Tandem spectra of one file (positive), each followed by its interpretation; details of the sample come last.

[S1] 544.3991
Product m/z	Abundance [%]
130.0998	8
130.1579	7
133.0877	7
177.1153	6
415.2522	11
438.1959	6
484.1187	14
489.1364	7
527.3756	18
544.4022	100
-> Losses from the precursor: NH3 to 527.3756. RT = 40 s

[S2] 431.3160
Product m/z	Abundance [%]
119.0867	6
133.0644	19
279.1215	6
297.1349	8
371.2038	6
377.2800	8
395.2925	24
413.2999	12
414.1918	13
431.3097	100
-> Fragments with one fitting formula: 119.0867 C9H11+. RT = 45 s

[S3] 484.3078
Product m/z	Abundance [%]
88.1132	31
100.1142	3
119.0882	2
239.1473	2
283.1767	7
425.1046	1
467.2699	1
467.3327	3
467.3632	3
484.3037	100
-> Fragments with one fitting formula: 88.1132 C5H14N+. Tentative formulas, best first: C26H46NO5S+, score 0.45. RT = 46 s

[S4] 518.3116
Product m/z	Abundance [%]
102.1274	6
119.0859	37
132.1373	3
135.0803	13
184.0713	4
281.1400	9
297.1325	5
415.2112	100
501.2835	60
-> Fragments with one fitting formula: 119.0859 C9H11+, 102.1274 C6H16N+. Tentative formulas, best first: C29H44NO7+, score 0.30. RT = 48 s

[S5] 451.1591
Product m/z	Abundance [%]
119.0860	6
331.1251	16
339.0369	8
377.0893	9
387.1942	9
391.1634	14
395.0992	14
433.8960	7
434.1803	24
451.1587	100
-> Losses from the precursor: C4H8 to 395.0992. Fragments with one fitting formula: 119.0860 C9H11+. RT = 51 s

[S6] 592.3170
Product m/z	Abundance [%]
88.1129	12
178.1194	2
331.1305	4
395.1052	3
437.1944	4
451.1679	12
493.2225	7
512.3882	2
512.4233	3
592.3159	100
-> Fragments with one fitting formula: 88.1129 C5H14N+. RT = 51 s

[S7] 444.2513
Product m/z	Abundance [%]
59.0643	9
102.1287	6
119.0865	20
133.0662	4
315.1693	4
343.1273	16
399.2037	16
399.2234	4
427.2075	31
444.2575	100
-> Fragments with one fitting formula: 119.0865 C9H11+, 102.1287 C6H16N+. RT = 53 s

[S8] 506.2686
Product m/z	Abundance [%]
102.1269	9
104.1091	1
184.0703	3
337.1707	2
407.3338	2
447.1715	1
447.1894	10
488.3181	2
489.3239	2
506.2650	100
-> Fragments with one fitting formula: 102.1269 C6H16N+. RT = 58 s

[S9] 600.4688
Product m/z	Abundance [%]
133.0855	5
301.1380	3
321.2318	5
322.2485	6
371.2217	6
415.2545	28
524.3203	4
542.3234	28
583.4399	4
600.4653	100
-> Tentative composition C30H66NO10+. This scan alone may not settle the call. RT = 62 s

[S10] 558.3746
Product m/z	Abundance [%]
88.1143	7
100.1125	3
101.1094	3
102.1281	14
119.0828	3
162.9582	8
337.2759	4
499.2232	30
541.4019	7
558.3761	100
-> Fragments with one fitting formula: 102.1281 C6H16N+, 100.1125 C6H14N+. RT = 64 s

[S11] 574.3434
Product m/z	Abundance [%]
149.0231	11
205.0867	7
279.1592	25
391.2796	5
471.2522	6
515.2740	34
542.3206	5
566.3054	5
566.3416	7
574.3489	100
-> Losses from the precursor: CH4O to 542.3206, C3H9N to 515.2740. RT = 71 s

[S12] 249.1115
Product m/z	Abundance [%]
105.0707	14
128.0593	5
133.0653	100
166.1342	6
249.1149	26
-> Fragments with one fitting formula: 105.0707 C8H9+. Tentative formulas, best first: C14H17O4+, score 0.95. Top candidate: [M+H]+ of C14H16O4. RT = 73 s

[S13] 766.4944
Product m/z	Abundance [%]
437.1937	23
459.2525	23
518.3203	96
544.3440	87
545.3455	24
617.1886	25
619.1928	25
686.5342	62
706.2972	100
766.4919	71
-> Losses from the precursor: HPO3 to 686.5342. RT = 102 s

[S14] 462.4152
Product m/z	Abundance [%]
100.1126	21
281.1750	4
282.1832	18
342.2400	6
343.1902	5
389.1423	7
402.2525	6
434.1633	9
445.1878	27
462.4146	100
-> Fragments with one fitting formula: 100.1126 C6H14N+. RT = 104 s

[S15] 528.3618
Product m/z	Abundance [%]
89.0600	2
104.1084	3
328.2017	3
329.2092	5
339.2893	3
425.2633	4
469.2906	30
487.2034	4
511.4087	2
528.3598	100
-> Losses from the precursor: C3H9N to 469.2906. Fragments with one fitting formula: 89.0600 C4H9O2+. RT = 109 s

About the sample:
Organism: Rattus norvegicus
Study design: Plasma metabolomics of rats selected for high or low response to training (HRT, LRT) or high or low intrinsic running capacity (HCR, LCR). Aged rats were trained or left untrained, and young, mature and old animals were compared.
This injection: time: 126 week of age; strain: high capacity runner (HCR); sex: Male; method: RP LC-QTOF; material: plasma; treatment: untrained control
Project: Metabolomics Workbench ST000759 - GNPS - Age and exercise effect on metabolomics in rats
